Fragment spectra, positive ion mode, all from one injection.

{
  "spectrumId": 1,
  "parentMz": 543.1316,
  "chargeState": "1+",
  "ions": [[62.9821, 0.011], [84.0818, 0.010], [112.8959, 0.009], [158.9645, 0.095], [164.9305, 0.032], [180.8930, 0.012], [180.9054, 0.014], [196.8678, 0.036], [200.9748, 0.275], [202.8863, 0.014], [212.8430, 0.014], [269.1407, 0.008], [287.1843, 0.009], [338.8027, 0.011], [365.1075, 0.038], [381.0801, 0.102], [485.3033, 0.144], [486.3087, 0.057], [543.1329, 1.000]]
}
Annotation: The ion is C21H28NaO15+. A better scan would help confirm this. Eluted at 15 s.

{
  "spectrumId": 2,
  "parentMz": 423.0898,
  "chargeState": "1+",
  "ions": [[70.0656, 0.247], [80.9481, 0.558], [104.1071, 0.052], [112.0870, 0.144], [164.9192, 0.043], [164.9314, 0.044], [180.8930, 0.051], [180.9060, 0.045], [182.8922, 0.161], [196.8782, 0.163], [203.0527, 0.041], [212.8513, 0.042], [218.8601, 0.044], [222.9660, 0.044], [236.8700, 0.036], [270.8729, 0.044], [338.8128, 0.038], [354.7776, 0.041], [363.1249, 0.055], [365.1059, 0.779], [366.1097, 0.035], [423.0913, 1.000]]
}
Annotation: Likely inorganic or metal-containing ion. Eluted at 15 s.

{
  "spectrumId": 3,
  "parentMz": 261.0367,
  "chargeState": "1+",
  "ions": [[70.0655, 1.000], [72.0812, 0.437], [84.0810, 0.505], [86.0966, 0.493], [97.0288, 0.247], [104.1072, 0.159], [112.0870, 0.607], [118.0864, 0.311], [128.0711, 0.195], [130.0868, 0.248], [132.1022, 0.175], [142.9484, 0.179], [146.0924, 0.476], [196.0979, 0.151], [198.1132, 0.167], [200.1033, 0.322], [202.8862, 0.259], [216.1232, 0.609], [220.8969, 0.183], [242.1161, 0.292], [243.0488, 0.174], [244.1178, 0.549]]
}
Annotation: Small ions: 112.0870 C5H10N3+, 97.0288 C5H5O2+, 84.0810 C5H10N+, 70.0655 C4H8N+. Commonly read as 84.0810 (lysine or pipecolate immonium), 70.0655 (proline immonium), though other structures fit. Eluted at 15 s.

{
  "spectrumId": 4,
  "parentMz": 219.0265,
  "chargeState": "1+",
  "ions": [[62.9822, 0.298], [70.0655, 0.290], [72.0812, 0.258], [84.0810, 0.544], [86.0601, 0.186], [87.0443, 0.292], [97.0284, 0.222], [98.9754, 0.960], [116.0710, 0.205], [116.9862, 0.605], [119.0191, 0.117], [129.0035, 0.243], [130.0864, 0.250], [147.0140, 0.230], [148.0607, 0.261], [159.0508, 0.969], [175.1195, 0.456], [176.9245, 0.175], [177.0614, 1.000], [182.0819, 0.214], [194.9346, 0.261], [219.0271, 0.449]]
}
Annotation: Small ions: 97.0284 C5H5O2+, 86.0601 C4H8NO+, 70.0655 C4H8N+. Commonly read as 70.0655 (proline immonium), though other structures fit. Eluted at 16 s.

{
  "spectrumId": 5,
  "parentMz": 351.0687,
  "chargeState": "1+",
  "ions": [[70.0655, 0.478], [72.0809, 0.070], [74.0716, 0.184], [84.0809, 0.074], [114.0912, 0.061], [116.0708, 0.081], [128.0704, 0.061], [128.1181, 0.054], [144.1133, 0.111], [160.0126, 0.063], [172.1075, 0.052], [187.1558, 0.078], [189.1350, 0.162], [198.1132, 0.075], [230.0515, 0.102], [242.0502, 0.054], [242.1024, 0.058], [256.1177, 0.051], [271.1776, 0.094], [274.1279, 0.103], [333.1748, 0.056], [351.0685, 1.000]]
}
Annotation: Small ions: 144.1133 C6H14N3O+, 128.1181 C6H14N3+, 116.0708 C5H10NO2+, 84.0809 C5H10N+, 74.0716 C2H8N3+, 72.0809 C4H10N+, 70.0655 C4H8N+. Commonly read as 84.0809 (lysine or pipecolate immonium), 70.0655 (proline immonium), though other structures fit. Eluted at 16 s.

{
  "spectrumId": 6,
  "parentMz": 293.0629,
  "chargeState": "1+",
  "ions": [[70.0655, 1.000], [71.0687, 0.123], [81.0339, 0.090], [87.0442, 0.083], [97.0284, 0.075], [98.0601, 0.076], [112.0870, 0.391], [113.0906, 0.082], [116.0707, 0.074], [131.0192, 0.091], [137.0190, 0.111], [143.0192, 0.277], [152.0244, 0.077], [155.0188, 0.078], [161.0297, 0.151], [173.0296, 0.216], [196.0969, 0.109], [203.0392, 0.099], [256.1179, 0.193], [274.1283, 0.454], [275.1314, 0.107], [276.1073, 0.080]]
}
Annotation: Small ions: 116.0707 C5H10NO2+, 112.0870 C5H10N3+, 98.0601 C5H8NO+, 97.0284 C5H5O2+, 87.0442 C4H7O2+, 81.0339 C5H5O+, 70.0655 C4H8N+. Commonly read as 70.0655 (proline immonium), though other structures fit. Eluted at 17 s.

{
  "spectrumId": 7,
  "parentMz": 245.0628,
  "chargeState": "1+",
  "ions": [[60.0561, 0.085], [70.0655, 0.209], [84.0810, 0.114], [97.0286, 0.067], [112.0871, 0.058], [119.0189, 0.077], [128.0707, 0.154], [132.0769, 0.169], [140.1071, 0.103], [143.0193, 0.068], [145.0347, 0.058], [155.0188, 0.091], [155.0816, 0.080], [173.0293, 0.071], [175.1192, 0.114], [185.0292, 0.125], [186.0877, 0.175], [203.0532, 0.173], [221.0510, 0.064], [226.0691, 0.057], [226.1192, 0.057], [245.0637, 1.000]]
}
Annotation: Mass differences fit C2H2O to 203.0532. Eluted at 17 s.

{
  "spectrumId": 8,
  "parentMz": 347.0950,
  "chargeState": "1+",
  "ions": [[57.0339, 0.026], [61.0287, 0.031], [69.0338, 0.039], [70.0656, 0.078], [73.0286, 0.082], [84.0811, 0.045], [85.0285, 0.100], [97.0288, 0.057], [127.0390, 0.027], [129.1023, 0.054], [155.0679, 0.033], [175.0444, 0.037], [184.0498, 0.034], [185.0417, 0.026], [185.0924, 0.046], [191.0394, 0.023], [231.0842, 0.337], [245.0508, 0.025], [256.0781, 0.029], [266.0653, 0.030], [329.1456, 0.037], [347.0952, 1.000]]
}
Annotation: Small ions: 129.1023 C6H13N2O+, 127.0390 C6H7O3+, 97.0288 C5H5O2+, 85.0285 C4H5O2+, 84.0811 C5H10N+, 73.0286 C3H5O2+, 70.0656 C4H8N+, 69.0338 C4H5O+, 61.0287 C2H5O2+, 57.0339 C3H5O+. Commonly read as 70.0656 (proline immonium), though other structures fit. Eluted at 18 s.

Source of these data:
Organism: Homo sapiens
Acquired on: Q Exactive
Run details: method: C18 RP-UHPLC Q Exactive positive; material: feces; swab type: S3; extract: 50% methanol
Dataset: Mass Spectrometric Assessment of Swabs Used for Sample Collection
